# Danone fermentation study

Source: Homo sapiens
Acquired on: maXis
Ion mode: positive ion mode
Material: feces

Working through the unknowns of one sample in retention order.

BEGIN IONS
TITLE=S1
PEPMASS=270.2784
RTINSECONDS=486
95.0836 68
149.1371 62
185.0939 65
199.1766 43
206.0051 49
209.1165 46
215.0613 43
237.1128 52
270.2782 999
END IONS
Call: Ion formula probably C17H36NO+. This scan alone may not settle the call.

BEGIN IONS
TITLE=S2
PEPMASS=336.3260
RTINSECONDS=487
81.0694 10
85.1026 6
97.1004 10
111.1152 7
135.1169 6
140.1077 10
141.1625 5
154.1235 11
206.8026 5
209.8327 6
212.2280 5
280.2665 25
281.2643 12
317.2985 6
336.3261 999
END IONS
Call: Ion formula probably C22H42NO+. This scan alone may not settle the call.

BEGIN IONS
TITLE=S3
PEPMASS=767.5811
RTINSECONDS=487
121.1005 55 C9H13+
147.1172 35
161.1372 34
193.1225 35
221.1500 55
261.1844 111 C17H25O2+
275.1967 42
339.2644 61
357.2170 47
357.2788 999 C24H37O2+
358.2816 310
375.2782 41
441.2825 38
464.2784 42
713.5423 59
713.7928 35
714.5523 48
731.5658 68
732.5673 72
749.5701 126 C48H77O6+ loss of H2O
750.5798 78
751.5685 47
764.5051 34
764.5396 35
765.5406 67
765.5844 39
765.9963 66
767.5761 119 C48H79O7+ (precursor)
END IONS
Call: Tentatively CC(CCC(=O)OC(=O)CCC(C)C1CCC2C3C(O)CC4CC(O)CCC4(C)C3CCC12C)C1CCC2C3C(O)CC4CC(O)CCC4(C)C3CCC12C or a related isomer (C48H78O7, [M+H]+). Class: Steroids and steroid derivatives. This scan alone may not settle the call. Estimated probability 0.69.

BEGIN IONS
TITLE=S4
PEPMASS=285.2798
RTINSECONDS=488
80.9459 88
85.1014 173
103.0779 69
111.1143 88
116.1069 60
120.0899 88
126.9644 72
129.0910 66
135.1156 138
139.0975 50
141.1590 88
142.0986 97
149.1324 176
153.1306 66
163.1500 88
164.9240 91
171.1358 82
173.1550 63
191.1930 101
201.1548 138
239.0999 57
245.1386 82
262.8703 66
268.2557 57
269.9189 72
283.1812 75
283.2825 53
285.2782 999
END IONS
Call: The ion is C18H37O2+. This scan alone may not settle the call.

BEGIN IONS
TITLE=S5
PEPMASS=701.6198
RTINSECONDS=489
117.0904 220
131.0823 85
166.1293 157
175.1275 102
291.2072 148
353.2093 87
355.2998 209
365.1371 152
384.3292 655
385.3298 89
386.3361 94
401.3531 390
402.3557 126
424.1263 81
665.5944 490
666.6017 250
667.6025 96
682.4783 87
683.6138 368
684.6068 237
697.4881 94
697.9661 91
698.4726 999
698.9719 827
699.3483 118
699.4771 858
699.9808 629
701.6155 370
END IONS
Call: Ion formula probably C44H81N2O4+. This scan alone may not settle the call.

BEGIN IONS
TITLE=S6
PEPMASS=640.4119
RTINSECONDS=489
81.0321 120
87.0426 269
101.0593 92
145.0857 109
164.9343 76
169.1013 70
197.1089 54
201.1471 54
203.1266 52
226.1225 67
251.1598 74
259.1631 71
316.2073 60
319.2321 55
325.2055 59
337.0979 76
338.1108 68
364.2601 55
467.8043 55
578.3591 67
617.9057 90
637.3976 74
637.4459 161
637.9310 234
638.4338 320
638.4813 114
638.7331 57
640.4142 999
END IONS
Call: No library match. No formula scored well. Fragments with one fitting formula: 169.1013 C13H13+, 145.0857 C7H13O3+.

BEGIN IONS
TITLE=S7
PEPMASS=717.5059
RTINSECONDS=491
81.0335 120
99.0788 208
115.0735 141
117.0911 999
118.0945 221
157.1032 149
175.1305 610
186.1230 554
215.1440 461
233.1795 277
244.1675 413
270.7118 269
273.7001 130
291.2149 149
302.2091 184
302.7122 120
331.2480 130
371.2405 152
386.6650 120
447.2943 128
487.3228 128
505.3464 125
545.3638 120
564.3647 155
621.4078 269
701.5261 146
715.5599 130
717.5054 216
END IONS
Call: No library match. No formula scored well. Fragments with one fitting formula: 117.0911 C6H13O2+, 81.0335 C5H5O+.

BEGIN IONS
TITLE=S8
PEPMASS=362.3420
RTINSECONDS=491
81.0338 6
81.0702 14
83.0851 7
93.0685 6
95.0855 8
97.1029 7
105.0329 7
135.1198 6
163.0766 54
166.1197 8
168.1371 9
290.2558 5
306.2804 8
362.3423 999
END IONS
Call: Ion formula probably C24H44NO+.

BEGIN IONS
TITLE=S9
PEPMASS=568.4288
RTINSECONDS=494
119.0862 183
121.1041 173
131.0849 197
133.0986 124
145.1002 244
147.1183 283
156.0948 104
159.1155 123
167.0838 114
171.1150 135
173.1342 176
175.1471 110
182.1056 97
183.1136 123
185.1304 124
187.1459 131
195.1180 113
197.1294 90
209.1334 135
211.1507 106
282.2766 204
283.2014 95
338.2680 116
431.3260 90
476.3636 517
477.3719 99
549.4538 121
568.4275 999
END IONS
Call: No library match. No formula scored well. Fragments with one fitting formula: 131.0849 C10H11+.

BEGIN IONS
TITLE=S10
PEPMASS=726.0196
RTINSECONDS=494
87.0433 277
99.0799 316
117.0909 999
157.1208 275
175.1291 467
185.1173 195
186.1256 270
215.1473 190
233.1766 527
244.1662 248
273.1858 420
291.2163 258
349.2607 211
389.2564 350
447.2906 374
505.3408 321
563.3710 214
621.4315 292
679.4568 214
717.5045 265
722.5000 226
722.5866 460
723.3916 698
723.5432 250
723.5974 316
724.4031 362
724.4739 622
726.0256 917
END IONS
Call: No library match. No formula scored well. Fragments with one fitting formula: 117.0909 C6H13O2+, 87.0433 C4H7O2+.

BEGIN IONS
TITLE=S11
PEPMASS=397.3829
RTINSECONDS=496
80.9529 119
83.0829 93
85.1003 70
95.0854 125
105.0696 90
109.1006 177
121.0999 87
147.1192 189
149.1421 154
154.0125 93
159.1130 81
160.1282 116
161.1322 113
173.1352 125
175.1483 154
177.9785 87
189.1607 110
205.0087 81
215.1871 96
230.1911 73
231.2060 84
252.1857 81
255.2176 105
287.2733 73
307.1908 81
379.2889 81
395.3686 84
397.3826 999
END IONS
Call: Ion formula probably C29H49+.

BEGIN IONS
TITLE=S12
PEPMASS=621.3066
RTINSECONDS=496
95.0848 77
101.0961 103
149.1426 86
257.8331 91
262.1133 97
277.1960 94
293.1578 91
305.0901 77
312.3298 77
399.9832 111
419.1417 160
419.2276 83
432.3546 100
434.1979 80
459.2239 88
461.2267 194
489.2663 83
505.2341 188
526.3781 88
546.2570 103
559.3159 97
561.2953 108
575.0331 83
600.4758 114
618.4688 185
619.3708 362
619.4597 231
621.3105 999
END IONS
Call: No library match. No formula scored well. Fragments with one fitting formula: 101.0961 C6H13O+, 95.0848 C7H11+.

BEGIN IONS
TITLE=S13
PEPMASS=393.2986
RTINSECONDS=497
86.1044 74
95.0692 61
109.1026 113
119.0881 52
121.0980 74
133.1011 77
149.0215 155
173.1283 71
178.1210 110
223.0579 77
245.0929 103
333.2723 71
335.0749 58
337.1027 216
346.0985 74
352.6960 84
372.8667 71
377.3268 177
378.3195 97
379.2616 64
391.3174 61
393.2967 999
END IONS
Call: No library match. No formula scored well. Fragments with one fitting formula: 173.1283 C8H17N2O2+, 133.1011 C10H13+.

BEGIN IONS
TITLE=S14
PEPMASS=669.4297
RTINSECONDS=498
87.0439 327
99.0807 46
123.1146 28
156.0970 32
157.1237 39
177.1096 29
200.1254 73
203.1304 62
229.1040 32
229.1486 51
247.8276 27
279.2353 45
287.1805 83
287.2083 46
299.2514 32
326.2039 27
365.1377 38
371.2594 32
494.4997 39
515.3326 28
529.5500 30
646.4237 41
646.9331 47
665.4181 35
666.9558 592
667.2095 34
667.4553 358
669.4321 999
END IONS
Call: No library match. No formula scored well. Fragments with one fitting formula: 99.0807 C6H11O+, 87.0439 C4H7O2+.

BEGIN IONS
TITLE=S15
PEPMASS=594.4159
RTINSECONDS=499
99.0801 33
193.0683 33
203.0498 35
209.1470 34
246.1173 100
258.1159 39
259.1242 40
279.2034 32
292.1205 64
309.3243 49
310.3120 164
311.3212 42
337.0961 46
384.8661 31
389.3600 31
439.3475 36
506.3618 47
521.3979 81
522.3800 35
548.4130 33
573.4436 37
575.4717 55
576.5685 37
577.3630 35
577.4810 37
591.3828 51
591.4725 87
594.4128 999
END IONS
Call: Ion formula probably C30H61NO8P+. This scan alone may not settle the call.

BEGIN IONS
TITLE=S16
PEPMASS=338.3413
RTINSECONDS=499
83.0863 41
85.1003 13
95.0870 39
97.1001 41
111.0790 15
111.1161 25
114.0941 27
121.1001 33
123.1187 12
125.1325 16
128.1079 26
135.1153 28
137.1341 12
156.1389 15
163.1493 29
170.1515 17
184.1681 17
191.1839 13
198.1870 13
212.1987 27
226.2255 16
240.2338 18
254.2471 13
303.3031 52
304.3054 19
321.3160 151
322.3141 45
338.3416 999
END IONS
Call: The ion is C22H44NO+. This scan alone may not settle the call.

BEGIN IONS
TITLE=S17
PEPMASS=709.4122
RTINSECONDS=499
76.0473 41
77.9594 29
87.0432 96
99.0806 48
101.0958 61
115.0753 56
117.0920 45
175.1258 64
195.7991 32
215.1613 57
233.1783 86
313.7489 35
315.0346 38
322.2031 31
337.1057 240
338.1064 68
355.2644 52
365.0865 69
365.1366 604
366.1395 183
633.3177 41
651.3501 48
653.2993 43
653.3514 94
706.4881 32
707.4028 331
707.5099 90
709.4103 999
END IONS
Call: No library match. No formula scored well. Precursor loses C4H8 to 653.3514. Fragments with one fitting formula: 115.0753 C6H11O2+, 99.0806 C6H11O+.

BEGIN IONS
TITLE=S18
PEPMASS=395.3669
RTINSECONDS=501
81.0698 127 C6H9+
83.0848 40 C6H11+
91.0574 26
97.1000 33
105.0694 26 C8H9+
107.0850 62 C8H11+
109.1004 89 C8H13+
111.1161 74 C8H15+
131.0840 32
133.1005 98 C10H13+
135.1206 61
142.0770 28 C11H10+•
145.1010 106 C11H13+
146.1063 35
147.1171 95 C11H15+
159.1156 155
160.1198 27
161.1313 27
173.1301 40
175.1463 36
199.1475 37 C15H19+
213.1608 61
241.1946 29 C18H25+
255.2068 32
275.2707 56
393.2997 40
393.3481 37
395.3666 999 C29H47+ (precursor)
END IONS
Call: Ion formula probably C29H47+. Class: Steroids and steroid derivatives. Estimated probability 0.88.
Possible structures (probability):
  Ikshusterol, CCC(CCC(C)C1CCC2C3C(O)C=C4CC(O)CCC4(C)C3CCC12C)C(C)C as [M+H-2H2O]+: 19%
  Stigmast-4-ene-3,6-diol, CCC(CCC(C)C1CCC2C3CC(O)C4=CC(O)CCC4(C)C3CCC12C)C(C)C as [M+H-2H2O]+: 4%
  CCC(CCC(C)C1CCC2C3C=CC4=CC=CCC4(C)C3CCC12C)C(C)C as [M+H]+: 4%
  something else: 73%

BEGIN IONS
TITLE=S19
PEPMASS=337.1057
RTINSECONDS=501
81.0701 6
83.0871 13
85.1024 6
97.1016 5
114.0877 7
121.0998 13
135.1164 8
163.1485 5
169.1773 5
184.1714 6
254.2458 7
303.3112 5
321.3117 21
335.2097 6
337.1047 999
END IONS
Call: Ion formula probably C18H18NaO5+. This scan alone may not settle the call.
